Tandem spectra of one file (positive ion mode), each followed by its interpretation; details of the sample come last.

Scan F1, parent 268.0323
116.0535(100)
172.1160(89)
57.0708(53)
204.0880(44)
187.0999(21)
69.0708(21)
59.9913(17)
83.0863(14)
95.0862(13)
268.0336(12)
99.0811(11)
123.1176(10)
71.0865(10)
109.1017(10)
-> Small ions: 57.0708 C4H9+. Retention 34.9 min.

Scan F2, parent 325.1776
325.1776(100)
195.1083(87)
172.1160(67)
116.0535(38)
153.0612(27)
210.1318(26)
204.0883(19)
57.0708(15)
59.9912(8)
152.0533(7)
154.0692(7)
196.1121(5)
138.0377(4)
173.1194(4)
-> Small ions: 57.0708 C4H9+. Candidate ion formulas, none certain: C17H29N2S2+, score 0.49. Retention 34.9 min.

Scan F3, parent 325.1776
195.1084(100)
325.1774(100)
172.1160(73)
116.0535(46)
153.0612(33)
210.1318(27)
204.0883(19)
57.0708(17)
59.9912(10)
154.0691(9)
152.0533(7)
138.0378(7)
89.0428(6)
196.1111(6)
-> Small ions: 57.0708 C4H9+. Candidate ion formulas, none certain: C17H29N2S2+, score 0.48. Retention 34.9 min.

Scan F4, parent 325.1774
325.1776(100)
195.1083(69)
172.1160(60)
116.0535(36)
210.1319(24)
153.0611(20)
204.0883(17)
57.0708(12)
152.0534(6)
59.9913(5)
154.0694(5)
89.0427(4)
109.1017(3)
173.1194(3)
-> Best ion formula, uncertain: C16H25N2O5+. The call may need more than this one scan. Retention 35.0 min.

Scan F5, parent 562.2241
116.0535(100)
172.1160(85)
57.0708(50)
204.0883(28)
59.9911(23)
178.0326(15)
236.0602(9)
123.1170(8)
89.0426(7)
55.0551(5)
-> Small ions: 123.1170 C9H15+, 57.0708 C4H9+. Retention 35.0 min.

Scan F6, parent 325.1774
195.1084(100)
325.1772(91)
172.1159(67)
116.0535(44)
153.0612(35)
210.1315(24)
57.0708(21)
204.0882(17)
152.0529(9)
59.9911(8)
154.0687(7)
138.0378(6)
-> Small ions: 57.0708 C4H9+. Candidate ion formulas, none certain: C17H29N2S2+, score 0.17. Retention 35.0 min.

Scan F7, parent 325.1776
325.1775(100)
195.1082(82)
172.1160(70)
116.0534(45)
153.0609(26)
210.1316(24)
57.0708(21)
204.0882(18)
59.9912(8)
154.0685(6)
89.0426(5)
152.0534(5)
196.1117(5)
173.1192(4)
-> Small ions: 57.0708 C4H9+. Candidate ion formulas, none certain: C17H29N2S2+, score 0.17. Retention 35.0 min.

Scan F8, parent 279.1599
149.0238(100) C8H5O3+
166.0867(50)
57.0708(17) C4H9+
151.0633(9)
167.0902(8)
150.0273(6)
-> Ion C16H23O4+, likely [M+H]+ of C16H22O4; structure open. Class: Benzene and substituted derivatives. Retention 35.1 min.
Possible structures for C16H22O4 [M+H]+ (probability): Diisobutyl phthalate, CC(C)COC(=O)c1ccccc1C(=O)OCC(C)C: 0.30; Dibutyl phthalate, CCCCOC(=O)c1ccccc1C(=O)OCCCC: 0.14; MEHP, CCCCC(CC)COC(=O)c1ccccc1C(=O)O: 0.05; Octyl hydrogen phthalate, CCCCCCCCOC(=O)c1ccccc1C(=O)O: 0.04; 2-Methyl butyl propyl phthalate, CCCOC(=O)c1ccccc1C(=O)OCC(C)CC: 0.03; not listed: 0.44

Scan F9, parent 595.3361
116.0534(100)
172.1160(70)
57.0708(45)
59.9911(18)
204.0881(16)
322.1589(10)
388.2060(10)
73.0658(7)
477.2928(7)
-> Small ions: 73.0658 C4H9O+, 57.0708 C4H9+. Retention 35.2 min.

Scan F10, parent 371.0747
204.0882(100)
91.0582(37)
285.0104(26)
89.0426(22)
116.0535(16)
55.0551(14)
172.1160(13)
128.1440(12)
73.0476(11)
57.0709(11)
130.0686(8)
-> Small ions: 128.1440 C8H18N+, 57.0709 C4H9+, 55.0551 C4H7+. Retention 35.3 min.

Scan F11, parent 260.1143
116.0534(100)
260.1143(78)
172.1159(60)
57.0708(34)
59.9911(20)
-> Candidate ion formulas, none certain: C12H22NOS2+, score 0.86. If right, neutral C12H21NOS2, [M+H]+. Under C12H22NOS2+: main product ions: 172.1159 C9H18NS+, 116.0534 C5H10NS+, 59.9911 CH2NS+, 57.0708 C4H9+. Retention 35.3 min.

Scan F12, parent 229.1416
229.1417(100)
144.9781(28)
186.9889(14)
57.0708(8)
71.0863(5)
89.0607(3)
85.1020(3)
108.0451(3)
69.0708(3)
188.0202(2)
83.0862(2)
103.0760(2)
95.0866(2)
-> Best ion formula, uncertain: C10H22NaO4+. The call may need more than this one scan. Retention 35.3 min.

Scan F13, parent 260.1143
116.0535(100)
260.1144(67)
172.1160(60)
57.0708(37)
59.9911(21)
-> Candidate ion formulas, none certain: C12H22NOS2+, score 0.89. If right, neutral C12H21NOS2, [M+H]+. Under C12H22NOS2+: peaks explained: 172.1160 C9H18NS+, 116.0535 C5H10NS+, 59.9911 CH2NS+, 57.0708 C4H9+. Retention 35.4 min.

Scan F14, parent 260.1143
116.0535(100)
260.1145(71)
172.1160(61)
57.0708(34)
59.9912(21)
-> Candidate ion formulas, none certain: C12H22NOS2+, score 0.85. If right, neutral C12H21NOS2, [M+H]+. Under C12H22NOS2+: fragment formulas: 172.1160 C9H18NS+, 116.0535 C5H10NS+, 59.9912 CH2NS+, 57.0708 C4H9+. Retention 35.4 min.

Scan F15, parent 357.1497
153.0611(100) C8H11NS+•
185.0333(100) C8H11NS2+•
152.0533(59) C8H10NS+
138.0376(29) C7H8NS+
172.1159(19) C9H18NS+
170.0100(12) C7H8NS2+
184.0259(10) C8H10NS2+
236.0597(8)
116.0535(7) C5H10NS+
57.0709(6) C4H9+
186.0356(6)
154.0646(4)
-> Ion C17H29N2S3+, likely [M+H]+ of C17H28N2S3; structure open. Retention 35.4 min.
Possible structures for C17H28N2S3 [M+H]+ (probability): CCCCN(CCCC)C(=S)SSc1ccc(N(C)C)cc1 (in silico): 0.16; CC(C)CN(CC(C)C)C(=S)SSc1ccc(N(C)C)cc1 (in silico): 0.04; not listed: 0.80

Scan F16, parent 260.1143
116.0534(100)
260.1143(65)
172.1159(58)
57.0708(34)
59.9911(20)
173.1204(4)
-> Candidate ion formulas, none certain: C12H22NOS2+, score 0.89. If right, neutral C12H21NOS2, [M+H]+. Under C12H22NOS2+: main product ions: 172.1159 C9H18NS+, 116.0534 C5H10NS+, 59.9911 CH2NS+, 57.0708 C4H9+. Retention 35.4 min.

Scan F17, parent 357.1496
185.0333(100) C8H11NS2+•
153.0611(94) C8H11NS+•
152.0533(53) C8H10NS+
138.0376(30) C7H8NS+
172.1160(16) C9H18NS+
170.0097(12) C7H8NS2+
184.0254(8) C8H10NS2+
116.0535(8) C5H10NS+
236.0600(6)
186.0368(5)
154.0648(5)
-> Ion C17H29N2S3+, likely [M+H]+ of C17H28N2S3; structure open. Retention 35.4 min.
Possible structures for C17H28N2S3 [M+H]+ (probability): CCCCN(CCCC)C(=S)SSc1ccc(N(C)C)cc1 (in silico): 0.16; CC(C)CN(CC(C)C)C(=S)SSc1ccc(N(C)C)cc1 (in silico): 0.04; not listed: 0.80

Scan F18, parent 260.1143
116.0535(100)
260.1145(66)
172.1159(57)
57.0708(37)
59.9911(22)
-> Candidate ion formulas, none certain: C12H22NOS2+, score 0.87. If right, neutral C12H21NOS2, [M+H]+. Under C12H22NOS2+: assigned ions: 172.1159 C9H18NS+, 116.0535 C5H10NS+, 59.9911 CH2NS+, 57.0708 C4H9+. Retention 35.4 min.

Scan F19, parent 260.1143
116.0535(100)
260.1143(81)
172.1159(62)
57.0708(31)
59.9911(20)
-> Candidate ion formulas, none certain: C12H22NOS2+, score 0.89. If right, neutral C12H21NOS2, [M+H]+. Under C12H22NOS2+: fragment formulas: 172.1159 C9H18NS+, 116.0535 C5H10NS+, 59.9911 CH2NS+, 57.0708 C4H9+. Retention 35.4 min.

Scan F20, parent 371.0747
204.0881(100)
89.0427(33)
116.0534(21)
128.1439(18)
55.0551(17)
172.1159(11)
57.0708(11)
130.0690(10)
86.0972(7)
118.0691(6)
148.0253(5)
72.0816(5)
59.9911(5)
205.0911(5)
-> Small ions: 128.1439 C8H18N+, 86.0972 C5H12N+, 72.0816 C4H10N+, 57.0708 C4H9+, 55.0551 C4H7+. Candidate ion formulas, none certain: C15H19N2O5S2+, score 0.21. Retention 35.4 min.

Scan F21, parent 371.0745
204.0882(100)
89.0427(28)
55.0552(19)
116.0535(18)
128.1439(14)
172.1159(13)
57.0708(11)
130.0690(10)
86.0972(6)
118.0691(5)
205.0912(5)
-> Small ions: 128.1439 C8H18N+, 86.0972 C5H12N+, 57.0708 C4H9+, 55.0552 C4H7+. Candidate ion formulas, none certain: C15H19N2O5S2+, score 0.30. Retention 35.5 min.

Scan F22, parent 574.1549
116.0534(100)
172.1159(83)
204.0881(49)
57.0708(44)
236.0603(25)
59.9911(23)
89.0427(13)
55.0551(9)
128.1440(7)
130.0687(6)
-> Small ions: 128.1440 C8H18N+, 57.0708 C4H9+, 55.0551 C4H7+. Candidate ion formulas, none certain: C31H28NO8S+, score 0.40. Retention 35.5 min.

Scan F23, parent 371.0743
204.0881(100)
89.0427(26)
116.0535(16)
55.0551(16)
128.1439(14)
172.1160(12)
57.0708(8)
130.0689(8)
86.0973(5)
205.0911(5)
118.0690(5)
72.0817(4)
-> Small ions: 128.1439 C8H18N+, 86.0973 C5H12N+, 57.0708 C4H9+, 55.0551 C4H7+. Candidate ion formulas, none certain: C15H19N2O5S2+, score 0.46. Retention 35.5 min.

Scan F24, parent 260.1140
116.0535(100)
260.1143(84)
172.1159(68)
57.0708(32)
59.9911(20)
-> Candidate ion formulas, none certain: C12H22NOS2+, score 0.88. If right, neutral C12H21NOS2, [M+H]+. Under C12H22NOS2+: main product ions: 172.1159 C9H18NS+, 116.0535 C5H10NS+, 59.9911 CH2NS+, 57.0708 C4H9+. Retention 35.5 min.

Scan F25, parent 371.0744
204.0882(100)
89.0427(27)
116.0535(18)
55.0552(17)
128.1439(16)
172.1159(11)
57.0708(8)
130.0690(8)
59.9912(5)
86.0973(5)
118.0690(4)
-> Small ions: 128.1439 C8H18N+, 86.0973 C5H12N+, 57.0708 C4H9+, 55.0552 C4H7+. Candidate ion formulas, none certain: C15H19N2O5S2+, score 0.35. Retention 35.5 min.

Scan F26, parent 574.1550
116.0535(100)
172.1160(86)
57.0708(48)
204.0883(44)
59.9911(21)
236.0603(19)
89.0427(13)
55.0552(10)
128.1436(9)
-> Small ions: 128.1436 C8H18N+, 57.0708 C4H9+, 55.0552 C4H7+. Candidate ion formulas, none certain: C31H28NO8S+, score 0.40. Retention 35.5 min.

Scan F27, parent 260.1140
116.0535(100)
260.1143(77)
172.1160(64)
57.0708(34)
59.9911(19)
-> Small ions: 57.0708 C4H9+. Candidate ion formulas, none certain: C12H22NOS2+, score 0.34. Retention 35.5 min.

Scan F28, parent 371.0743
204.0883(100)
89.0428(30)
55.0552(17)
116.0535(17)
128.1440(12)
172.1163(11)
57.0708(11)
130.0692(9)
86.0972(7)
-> Small ions: 128.1440 C8H18N+, 86.0972 C5H12N+, 57.0708 C4H9+, 55.0552 C4H7+. Candidate ion formulas, none certain: C15H19N2O5S2+, score 0.40. Retention 35.5 min.

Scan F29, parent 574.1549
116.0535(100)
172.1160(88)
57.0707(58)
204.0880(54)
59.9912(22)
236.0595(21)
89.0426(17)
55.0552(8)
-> Small ions: 57.0707 C4H9+, 55.0552 C4H7+. Candidate ion formulas, none certain: C31H28NO8S+, score 0.19; C19H32N3O15S+, score 0.10. Retention 35.5 min.

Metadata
Source given for the study: environmental samples
Study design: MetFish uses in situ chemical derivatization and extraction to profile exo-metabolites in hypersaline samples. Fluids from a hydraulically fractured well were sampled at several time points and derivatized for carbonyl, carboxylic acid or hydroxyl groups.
Method: hydroxyl derivatization
Project: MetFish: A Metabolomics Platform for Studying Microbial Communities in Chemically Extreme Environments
